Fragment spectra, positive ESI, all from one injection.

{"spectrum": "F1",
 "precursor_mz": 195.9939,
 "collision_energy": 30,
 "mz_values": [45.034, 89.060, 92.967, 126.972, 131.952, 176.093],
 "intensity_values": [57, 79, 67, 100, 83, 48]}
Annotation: Reads as inorganic or metal-containing ion. (p = 0.80). Observed at 145 s.

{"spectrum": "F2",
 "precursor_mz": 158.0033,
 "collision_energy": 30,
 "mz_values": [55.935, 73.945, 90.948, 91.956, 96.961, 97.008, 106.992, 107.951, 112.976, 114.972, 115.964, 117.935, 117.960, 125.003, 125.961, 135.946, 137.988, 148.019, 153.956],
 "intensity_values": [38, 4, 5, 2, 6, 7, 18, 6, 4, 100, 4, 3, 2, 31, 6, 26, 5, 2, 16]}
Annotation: Reads as inorganic or metal-containing ion. (p = 0.80). Observed at 145 s.

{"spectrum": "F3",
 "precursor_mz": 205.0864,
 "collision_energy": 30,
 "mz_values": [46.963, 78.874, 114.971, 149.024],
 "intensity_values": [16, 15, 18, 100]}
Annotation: Ion C12H13O3+, likely [M+H]+ of C12H12O3; structure open. (p = 0.71). Observed at 145 s.
Candidates for C12H14O4 [M+H-H2O]+, with the chance of each: 0.11 Monobutyl phthalate, CCCCOC(=O)c1ccccc1C(=O)O | 0.89 other
Peak formulas, by exact mass: 149.024: C8H5O3+ (C4H8 lost)

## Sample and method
Mass spectrometer: Thermo Orbitrap Exploris 120
Material: sterilized milk culture
Strain: isolate DR1
Group: thermophile
Method: positive ion mode
Treatment: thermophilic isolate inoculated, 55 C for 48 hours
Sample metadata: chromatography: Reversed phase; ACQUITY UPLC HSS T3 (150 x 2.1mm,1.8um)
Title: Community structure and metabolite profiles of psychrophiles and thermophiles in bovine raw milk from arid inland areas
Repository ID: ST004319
